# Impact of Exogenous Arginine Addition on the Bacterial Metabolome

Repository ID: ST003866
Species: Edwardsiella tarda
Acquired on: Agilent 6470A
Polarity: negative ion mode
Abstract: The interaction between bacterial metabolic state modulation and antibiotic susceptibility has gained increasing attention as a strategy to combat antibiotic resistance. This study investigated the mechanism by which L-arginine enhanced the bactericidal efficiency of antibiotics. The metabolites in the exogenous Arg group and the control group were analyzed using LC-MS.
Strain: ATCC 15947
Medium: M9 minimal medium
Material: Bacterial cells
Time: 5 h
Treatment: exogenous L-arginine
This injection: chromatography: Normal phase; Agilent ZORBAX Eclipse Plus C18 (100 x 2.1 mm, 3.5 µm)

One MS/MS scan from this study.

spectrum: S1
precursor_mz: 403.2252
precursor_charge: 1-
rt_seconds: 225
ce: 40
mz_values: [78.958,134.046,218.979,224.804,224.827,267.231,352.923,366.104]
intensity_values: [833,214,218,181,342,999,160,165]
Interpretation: C20H36O6P-; most likely C20H37O6P as [M-H]-. No structure assigned. Estimated probability 0.70. The spectrum may be mixed.
Annotated peaks: 78.958 O3P-; 267.231 C17H31O2-
Possible structures for C20H37O6P [M-H]- (probability): 21% CCCCCCC1CC1CCCCCCCC(=O)OCC1COP(=O)(O)O1; 7% CCCCCCCC=CCCCCCCCC(=O)OCC1COP(=O)(O)O1 (in silico); 72% not listed
